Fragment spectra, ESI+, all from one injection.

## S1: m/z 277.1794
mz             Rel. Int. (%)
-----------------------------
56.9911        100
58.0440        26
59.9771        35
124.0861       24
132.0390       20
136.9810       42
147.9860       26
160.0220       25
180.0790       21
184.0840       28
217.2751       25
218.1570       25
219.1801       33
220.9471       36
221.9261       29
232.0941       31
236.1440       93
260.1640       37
No confident formula. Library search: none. Eluted at 44.4 min.

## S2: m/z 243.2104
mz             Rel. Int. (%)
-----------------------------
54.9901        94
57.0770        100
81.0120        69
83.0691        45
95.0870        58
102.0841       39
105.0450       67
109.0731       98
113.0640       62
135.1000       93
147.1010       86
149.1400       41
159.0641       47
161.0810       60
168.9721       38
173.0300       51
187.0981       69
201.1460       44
No confident formula. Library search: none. Eluted at 44.4 min.

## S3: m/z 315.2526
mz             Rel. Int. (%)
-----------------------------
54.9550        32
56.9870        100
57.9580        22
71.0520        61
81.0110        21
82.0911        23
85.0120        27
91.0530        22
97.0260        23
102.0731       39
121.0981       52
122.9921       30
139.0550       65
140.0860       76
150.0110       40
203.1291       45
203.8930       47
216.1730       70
Tentative composition C18H35O4+. This spectrum alone may not be enough to confirm it. Some main peaks are unassigned, so the spectrum may be mixed. Eluted at 44.4 min.

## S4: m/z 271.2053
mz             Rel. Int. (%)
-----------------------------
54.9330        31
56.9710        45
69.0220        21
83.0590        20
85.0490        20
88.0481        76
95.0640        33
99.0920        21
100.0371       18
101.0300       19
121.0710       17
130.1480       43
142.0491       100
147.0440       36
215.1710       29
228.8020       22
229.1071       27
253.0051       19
No confident formula. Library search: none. Eluted at 44.4 min.

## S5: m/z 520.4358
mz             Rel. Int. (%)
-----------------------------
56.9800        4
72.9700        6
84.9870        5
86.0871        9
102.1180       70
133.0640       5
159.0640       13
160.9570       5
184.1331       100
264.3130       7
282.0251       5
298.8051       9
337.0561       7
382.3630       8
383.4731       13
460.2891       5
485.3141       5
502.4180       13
Tentative composition C32H58NO4+. Confidence 0.65. Eluted at 44.4 min.
Peaks:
  133.0640 = C9H9O+
  159.0640 = C7H11O4+
  184.1331 = C10H18NO2+

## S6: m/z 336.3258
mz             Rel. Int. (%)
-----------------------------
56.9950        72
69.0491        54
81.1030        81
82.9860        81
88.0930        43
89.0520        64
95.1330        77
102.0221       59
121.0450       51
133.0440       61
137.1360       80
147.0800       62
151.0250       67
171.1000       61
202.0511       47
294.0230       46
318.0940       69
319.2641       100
No confident formula. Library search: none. Eluted at 44.4 min.

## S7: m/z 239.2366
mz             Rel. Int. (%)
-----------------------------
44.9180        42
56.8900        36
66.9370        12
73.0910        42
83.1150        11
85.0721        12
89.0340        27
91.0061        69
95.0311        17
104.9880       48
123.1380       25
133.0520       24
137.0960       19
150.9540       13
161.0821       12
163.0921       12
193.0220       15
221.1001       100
No confident formula. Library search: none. Eluted at 44.5 min.

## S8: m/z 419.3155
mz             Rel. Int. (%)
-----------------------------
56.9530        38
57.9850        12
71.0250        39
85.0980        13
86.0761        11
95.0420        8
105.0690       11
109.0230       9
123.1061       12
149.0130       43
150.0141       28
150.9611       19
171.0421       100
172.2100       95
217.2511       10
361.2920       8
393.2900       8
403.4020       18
Tentative composition C26H43O4+. Some main peaks are unassigned, so the spectrum may be mixed. Eluted at 44.5 min.

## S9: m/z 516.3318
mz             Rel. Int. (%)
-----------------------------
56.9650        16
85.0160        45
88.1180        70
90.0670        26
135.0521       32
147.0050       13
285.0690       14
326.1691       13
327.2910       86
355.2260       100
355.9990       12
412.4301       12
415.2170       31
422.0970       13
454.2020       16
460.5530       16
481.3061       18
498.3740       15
Tentative composition C30H46NO6+. Confidence 0.57. Eluted at 44.5 min.
Peaks:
  327.2910 = C23H37N+•
  355.2260 = C23H31O3+

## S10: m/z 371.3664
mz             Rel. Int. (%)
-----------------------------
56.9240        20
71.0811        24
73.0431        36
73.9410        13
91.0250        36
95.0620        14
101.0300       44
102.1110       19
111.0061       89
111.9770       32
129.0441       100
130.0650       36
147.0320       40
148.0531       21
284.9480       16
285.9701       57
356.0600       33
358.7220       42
No confident formula. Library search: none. Eluted at 44.5 min.

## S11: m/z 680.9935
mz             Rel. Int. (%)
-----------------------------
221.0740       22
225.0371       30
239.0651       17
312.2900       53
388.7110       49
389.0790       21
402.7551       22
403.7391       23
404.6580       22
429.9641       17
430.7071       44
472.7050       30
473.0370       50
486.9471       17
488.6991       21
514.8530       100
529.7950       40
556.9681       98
Reads as inorganic or metal-containing ion. Confidence 0.65. Eluted at 44.5 min.

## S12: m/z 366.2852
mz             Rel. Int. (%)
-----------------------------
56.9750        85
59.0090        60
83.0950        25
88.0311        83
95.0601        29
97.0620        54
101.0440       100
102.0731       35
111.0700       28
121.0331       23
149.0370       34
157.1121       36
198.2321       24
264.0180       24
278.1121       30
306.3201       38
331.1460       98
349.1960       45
No confident formula. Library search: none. Eluted at 44.6 min.

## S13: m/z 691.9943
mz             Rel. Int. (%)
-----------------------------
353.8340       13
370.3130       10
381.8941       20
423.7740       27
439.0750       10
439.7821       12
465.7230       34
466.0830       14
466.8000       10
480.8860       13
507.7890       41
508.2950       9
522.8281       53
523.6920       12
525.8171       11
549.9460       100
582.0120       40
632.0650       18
Reads as inorganic or metal-containing ion. Confidence 0.65. Eluted at 44.6 min.

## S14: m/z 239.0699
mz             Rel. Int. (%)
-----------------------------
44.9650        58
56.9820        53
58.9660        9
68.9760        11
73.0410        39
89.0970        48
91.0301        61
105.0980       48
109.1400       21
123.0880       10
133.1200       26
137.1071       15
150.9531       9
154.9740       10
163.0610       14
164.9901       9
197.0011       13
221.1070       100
No confident formula. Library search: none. Eluted at 44.6 min.

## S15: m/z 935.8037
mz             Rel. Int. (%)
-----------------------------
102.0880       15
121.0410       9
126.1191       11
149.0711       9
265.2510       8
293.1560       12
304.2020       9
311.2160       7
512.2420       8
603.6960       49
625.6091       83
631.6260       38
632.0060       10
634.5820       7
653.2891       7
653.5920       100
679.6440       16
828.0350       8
Tentative composition C59H108NaO6+. This ion alone may not settle the call. Eluted at 44.6 min.

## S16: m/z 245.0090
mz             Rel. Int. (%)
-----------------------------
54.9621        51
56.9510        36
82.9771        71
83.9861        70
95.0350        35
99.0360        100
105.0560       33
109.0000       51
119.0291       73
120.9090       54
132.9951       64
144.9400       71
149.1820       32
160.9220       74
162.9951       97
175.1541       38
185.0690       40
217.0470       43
No confident formula. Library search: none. Eluted at 44.6 min.

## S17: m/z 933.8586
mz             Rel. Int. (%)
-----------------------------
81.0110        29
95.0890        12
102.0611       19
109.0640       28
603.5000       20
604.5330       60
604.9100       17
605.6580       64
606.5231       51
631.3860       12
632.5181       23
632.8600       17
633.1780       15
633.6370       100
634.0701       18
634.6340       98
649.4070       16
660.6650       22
Tentative composition C58H113N2O6+. This ion alone may not settle the call. Eluted at 44.7 min.

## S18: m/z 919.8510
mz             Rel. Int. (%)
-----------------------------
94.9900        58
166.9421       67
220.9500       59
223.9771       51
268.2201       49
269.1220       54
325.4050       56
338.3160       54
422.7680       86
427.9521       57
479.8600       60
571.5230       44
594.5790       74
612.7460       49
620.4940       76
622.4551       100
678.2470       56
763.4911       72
Tentative composition C58H112NO6+. The selected precursor is its M+1 isotope peak. Eluted at 44.7 min.

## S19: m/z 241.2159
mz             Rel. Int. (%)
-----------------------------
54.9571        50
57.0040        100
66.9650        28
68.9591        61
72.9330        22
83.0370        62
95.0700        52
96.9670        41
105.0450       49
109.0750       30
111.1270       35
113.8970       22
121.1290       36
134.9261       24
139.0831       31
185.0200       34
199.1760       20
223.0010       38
No confident formula. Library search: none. Eluted at 44.7 min.

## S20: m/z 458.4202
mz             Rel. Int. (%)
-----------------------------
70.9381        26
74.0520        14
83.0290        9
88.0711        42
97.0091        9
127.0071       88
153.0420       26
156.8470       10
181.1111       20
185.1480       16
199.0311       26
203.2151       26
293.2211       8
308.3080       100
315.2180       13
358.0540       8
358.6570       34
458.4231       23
Tentative composition C27H56NO4+. Some main peaks are unassigned, so the spectrum may be mixed. Eluted at 44.7 min.

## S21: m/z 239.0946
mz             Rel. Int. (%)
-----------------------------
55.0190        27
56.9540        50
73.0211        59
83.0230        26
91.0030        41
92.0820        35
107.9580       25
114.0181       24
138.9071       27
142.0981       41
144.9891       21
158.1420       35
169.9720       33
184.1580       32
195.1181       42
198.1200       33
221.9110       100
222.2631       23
No confident formula. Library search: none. Eluted at 44.7 min.

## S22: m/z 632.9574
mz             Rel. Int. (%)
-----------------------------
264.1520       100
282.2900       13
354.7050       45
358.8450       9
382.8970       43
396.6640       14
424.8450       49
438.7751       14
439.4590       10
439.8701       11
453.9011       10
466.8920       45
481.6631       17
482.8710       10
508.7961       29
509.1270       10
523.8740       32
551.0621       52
Reads as inorganic or metal-containing ion. Confidence 0.65. Eluted at 44.8 min.

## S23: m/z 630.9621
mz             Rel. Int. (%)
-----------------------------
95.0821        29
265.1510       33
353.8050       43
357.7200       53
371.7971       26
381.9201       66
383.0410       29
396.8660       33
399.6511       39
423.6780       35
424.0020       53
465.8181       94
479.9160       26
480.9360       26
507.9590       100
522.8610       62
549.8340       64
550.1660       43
Reads as inorganic or metal-containing ion. Confidence 0.65. Eluted at 44.8 min.

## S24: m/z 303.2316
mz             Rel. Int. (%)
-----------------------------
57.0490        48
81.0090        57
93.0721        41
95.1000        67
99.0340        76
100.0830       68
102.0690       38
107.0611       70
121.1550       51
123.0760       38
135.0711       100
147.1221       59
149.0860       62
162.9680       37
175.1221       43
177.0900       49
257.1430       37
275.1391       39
Tentative composition C20H31O2+. Some main peaks are unassigned, so the spectrum may be mixed. Eluted at 44.9 min.

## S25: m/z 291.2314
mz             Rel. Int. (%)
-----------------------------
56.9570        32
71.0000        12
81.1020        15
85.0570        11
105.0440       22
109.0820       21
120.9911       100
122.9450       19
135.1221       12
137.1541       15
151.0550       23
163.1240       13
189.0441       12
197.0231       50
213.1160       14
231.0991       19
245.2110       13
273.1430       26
No confident formula. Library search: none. Eluted at 44.9 min.

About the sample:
Source: Homo sapiens
Acquired on: Orbitrap Eclipse
Material: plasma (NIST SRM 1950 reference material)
Method: MS/MS in quadrupole linear ion trap
Title: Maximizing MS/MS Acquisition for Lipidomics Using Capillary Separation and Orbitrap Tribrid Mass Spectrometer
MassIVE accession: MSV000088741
